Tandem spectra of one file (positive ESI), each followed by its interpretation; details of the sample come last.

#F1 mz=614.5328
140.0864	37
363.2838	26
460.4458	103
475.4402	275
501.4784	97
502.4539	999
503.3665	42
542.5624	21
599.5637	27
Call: Likely inorganic or metal-containing ion. A better scan would help confirm this. Elutes at 21.4 min.

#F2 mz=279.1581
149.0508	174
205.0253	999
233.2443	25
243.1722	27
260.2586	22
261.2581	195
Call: The ion is C16H23O4+. A better scan would help confirm this. Much of the strong signal is not assigned to this ion. Elutes at 21.4 min.

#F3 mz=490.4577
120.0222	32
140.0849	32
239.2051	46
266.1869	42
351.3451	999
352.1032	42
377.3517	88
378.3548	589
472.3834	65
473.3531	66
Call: Likely formula C28H55N7 ([M+H]+, ion C28H56N7+). A better scan would help confirm this. Elutes at 21.5 min.
Peak formulas, by exact mass: 351.3451 C21H43N4+

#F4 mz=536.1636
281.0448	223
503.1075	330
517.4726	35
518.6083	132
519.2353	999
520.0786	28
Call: Likely siloxane background ion. A better scan would help confirm this. Elutes at 21.5 min.

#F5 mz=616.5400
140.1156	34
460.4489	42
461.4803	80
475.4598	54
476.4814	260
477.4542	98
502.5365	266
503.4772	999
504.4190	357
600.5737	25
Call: Likely inorganic or metal-containing ion. A better scan would help confirm this. Elutes at 21.5 min.

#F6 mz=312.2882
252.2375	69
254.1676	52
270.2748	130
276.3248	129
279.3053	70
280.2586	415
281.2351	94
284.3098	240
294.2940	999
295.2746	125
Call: Ion formula probably C19H38NO2+. Much of the strong signal is not assigned to this ion. Elutes at 21.5 min.

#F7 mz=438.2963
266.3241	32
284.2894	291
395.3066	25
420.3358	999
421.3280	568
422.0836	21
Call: The ion is C21H45NO6P+. A better scan would help confirm this. Much of the strong signal is not assigned to this ion. Elutes at 21.6 min.

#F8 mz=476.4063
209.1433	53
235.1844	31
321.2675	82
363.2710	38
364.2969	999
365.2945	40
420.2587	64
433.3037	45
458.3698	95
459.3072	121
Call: Ranked ion formulas (unconfirmed): C30H54NO3+ (score 0.08, explains 27%). Elutes at 21.8 min.

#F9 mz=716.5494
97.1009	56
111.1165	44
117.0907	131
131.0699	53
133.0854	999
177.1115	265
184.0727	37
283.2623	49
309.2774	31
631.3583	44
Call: Tentatively CCCCCCCCCCCCCCOCCOCCOCCOCCOCCOCCOCCOCCOCCOCCOCCO or a related isomer (C36H74O12, [M+NH4]+). Likely class: Organooxygen compounds. Elutes at 21.8 min.
Possible structures for C36H74O12 [M+NH4]+ (probability): 0.45 CCCCCCCCCCCCCCOCCOCCOCCOCCOCCOCCOCCOCCOCCOCCOCCO; 0.55 not listed
Peak formulas, by exact mass: 97.1009 C7H13+; 111.1165 C8H15+; 117.0907 C6H13O2+; 131.0699 C6H11O3+; 133.0854 C6H13O3+; 177.1115 C8H17O4+; 283.2623 C18H35O2+

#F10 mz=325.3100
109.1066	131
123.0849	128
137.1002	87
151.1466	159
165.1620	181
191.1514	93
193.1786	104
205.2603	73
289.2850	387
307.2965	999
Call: Ion formula probably C21H41O2+. Elutes at 21.9 min.

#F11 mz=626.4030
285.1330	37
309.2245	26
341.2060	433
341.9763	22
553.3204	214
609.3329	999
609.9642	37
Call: The ion is C37H56NO7+. A better scan would help confirm this. Much of the strong signal is not assigned to this ion. Elutes at 21.9 min.

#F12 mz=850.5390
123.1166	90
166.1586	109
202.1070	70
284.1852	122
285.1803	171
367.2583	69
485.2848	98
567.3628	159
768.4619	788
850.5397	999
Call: Small ions: 166.1586 C11H20N+, 123.1166 C9H15+. Elutes at 21.9 min.

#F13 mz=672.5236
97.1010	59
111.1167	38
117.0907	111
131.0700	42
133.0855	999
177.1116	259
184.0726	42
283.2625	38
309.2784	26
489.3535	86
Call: Tentatively CCCCCCCCCCCCCCOCCOCCOCCOCCOCCOCCOCCOCCOCCOCCO or a related isomer (C34H70O11, [M+NH4]+). Likely class: Organooxygen compounds. Elutes at 22.1 min.
Possible structures for C34H70O11 [M+NH4]+ (probability): 0.31 CCCCCCCCCCCCCCOCCOCCOCCOCCOCCOCCOCCOCCOCCOCCO; 0.69 not listed
Peak formulas, by exact mass: 97.1010 C7H13+; 117.0907 C6H13O2+; 131.0700 C6H11O3+; 133.0855 C6H13O3+; 177.1116 C8H17O4+

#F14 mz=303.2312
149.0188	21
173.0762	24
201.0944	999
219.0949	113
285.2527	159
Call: The ion is C20H31O2+. A better scan would help confirm this. Much of the strong signal is not assigned to this ion. Elutes at 22.2 min.

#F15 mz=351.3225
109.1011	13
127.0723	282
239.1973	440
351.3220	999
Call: Likely formula C19H38N6 ([M+H]+, ion C19H39N6+). Elutes at 22.2 min.
Possible structures for C19H38N6 [M+H]+ (probability): 0.18 CC(C)(C)CC(C)(C)Nc1nc(N)nc(NC(C)(C)CC(C)(C)C)n1 (in silico); 0.82 not listed
Peak formulas, by exact mass: 239.1973 C11H23N6+; 351.3220 precursor

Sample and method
Source: Homo sapiens
Acquired on: LTQ Orbitrap Velos
Sample: treatment: mock infection (control); material: primary lung fibroblasts; method: lipidomics LC-MS/MS, HSST3 column, positive mode; time: 36 h
Title: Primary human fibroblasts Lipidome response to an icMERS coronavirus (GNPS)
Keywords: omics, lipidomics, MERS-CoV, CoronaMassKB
